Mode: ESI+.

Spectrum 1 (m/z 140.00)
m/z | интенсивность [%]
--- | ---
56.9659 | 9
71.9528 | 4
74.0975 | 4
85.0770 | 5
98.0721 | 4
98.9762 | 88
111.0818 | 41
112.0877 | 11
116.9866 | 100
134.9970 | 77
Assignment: Likely inorganic or metal-containing ion. This scan alone may not settle the call. Estimated probability 0.78. Observed at 440 s.

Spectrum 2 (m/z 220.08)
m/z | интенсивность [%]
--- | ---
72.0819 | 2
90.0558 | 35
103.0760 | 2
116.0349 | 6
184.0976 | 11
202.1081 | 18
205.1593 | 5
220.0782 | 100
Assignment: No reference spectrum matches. Formula: undetermined. Fragments with one fitting formula: 90.0558 C3H8NO2+. Observed at 448 s.

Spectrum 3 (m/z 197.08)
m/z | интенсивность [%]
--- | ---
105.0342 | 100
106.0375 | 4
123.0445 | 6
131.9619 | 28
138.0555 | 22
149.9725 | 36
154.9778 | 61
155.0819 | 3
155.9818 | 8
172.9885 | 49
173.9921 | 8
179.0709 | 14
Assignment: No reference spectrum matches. Formula: undetermined. Fragments with one fitting formula: 123.0445 C7H7O2+. Observed at 442 s.

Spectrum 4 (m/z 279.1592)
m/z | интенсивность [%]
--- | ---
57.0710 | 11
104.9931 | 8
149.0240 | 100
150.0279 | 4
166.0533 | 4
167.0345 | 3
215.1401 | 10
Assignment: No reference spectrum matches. Formula: undetermined. Observed at 429 s.

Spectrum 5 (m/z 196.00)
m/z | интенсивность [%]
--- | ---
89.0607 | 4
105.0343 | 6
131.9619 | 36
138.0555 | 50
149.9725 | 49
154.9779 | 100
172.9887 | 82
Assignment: Likely inorganic or metal-containing ion. Estimated probability 0.80. Observed at 437 s.

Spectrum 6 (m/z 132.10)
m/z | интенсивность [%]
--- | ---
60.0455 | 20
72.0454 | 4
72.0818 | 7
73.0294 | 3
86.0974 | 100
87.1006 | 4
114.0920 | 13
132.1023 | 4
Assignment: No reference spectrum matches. Formula: undetermined. Fragments with one fitting formula: 60.0455 C2H6NO+. Observed at 430 s.

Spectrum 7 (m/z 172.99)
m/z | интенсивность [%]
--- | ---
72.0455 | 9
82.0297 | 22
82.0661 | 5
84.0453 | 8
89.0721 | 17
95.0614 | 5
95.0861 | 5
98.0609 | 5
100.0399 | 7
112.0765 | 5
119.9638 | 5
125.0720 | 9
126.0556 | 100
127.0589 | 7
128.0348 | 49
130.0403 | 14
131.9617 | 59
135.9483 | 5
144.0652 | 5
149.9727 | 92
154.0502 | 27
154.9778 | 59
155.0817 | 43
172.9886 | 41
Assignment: Probably not a sample metabolite as such: iron adduct ion, FeC6H8NNa+. Estimated probability 0.62. Observed at 428 s.

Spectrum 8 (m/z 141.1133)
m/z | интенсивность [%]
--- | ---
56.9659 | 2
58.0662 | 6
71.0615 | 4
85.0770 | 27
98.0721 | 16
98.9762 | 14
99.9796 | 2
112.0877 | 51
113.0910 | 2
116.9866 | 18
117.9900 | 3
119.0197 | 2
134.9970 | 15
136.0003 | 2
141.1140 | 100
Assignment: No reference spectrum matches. Formula: undetermined. Fragments with one fitting formula: 85.0770 C4H9N2+, 71.0615 C3H7N2+. Observed at 432 s.

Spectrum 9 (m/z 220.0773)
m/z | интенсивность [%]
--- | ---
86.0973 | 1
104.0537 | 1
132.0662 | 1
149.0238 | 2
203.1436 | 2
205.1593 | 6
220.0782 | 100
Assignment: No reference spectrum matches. Formula: undetermined. Fragments with one fitting formula: 132.0662 C5H10NO3+, 86.0973 C5H12N+. Observed at 437 s.

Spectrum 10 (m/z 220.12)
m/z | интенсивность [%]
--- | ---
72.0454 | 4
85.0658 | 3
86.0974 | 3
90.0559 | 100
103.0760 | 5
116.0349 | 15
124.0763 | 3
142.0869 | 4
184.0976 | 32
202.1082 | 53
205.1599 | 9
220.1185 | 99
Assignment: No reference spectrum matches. Formula: undetermined. Fragments with one fitting formula: 116.0349 C4H6NO3+, 103.0760 C5H11O2+, 90.0559 C3H8NO2+. Observed at 450 s.

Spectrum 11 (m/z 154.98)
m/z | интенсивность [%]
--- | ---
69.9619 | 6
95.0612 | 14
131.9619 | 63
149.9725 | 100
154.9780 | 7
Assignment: Likely inorganic or metal-containing ion. Estimated probability 0.80. Observed at 429 s.

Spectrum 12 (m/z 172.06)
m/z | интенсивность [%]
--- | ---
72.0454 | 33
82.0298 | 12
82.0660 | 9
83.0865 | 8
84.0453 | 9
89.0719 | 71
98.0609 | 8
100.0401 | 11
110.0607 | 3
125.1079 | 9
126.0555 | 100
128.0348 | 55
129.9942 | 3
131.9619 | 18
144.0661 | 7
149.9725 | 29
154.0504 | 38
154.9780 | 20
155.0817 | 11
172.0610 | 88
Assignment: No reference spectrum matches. Formula: undetermined. Fragments with one fitting formula: 144.0661 C6H10NO3+, 128.0348 C5H6NO3+, 126.0555 C6H8NO2+, 100.0401 C4H6NO2+, 98.0609 C5H8NO+, 84.0453 C4H6NO+, 82.0660 C5H8N+, 82.0298 C4H4NO+, 72.0454 C3H6NO+. Observed at 431 s.

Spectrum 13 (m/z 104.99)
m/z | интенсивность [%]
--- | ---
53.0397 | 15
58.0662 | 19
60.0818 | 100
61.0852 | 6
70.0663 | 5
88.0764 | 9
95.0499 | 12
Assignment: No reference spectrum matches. Formula: undetermined. Observed at 442 s.

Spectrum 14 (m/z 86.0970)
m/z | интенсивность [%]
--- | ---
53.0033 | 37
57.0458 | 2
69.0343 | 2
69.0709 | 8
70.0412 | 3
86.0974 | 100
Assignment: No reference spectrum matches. Formula: undetermined. Fragments with one fitting formula: 69.0709 C5H9+. Observed at 434 s.

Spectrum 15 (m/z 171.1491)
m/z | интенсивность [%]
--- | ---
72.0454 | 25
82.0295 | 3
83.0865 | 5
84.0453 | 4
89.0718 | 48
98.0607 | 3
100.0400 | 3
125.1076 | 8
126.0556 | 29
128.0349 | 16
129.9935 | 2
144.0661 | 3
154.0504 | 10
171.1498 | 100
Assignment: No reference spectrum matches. Formula: undetermined. Fragments with one fitting formula: 125.1076 C7H13N2+, 98.0607 C5H8NO+, 89.0718 C3H9N2O+, 84.0453 C4H6NO+, 83.0865 C6H11+, 72.0454 C3H6NO+. Observed at 436 s.

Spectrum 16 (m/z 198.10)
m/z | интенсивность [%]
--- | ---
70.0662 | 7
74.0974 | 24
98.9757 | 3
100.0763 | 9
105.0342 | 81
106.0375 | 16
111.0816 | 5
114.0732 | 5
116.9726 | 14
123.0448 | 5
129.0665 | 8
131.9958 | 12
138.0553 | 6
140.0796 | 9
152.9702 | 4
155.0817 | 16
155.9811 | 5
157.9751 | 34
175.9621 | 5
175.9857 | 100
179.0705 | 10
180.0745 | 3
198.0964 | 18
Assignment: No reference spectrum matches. Formula: undetermined. Fragments with one fitting formula: 129.0665 C5H9N2O2+, 74.0974 C4H12N+, 70.0662 C4H8N+. Observed at 442 s.

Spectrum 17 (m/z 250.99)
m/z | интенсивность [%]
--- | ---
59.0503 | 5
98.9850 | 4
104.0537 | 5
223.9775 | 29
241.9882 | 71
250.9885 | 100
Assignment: Likely inorganic or metal-containing ion. Estimated probability 0.80. Observed at 432 s.

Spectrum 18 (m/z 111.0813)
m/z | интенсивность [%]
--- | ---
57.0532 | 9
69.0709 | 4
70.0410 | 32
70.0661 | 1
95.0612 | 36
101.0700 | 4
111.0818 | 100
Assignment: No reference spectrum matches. Formula: undetermined. Fragments with one fitting formula: 95.0612 C5H7N2+, 69.0709 C5H9+. Observed at 441 s.

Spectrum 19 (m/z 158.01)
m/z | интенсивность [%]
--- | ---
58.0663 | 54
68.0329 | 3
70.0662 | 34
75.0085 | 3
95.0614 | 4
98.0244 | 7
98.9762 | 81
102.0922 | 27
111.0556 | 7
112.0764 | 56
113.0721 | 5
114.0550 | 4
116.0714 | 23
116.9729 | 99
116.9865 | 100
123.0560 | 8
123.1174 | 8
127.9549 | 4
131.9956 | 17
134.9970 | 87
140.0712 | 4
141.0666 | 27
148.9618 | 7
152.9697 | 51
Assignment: Likely inorganic or metal-containing ion. This scan alone may not settle the call. Estimated probability 0.78. Observed at 428 s.

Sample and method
Organism or sample type: Avena barbata
MS platform: Q Exactive
Preparation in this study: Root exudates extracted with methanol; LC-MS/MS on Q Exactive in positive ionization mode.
Sample: time: 6 weeks; setting: hydroponic culture; material: root exudate; method: positive mode, MS/MS, Q Exactive; extract: methanol
Project: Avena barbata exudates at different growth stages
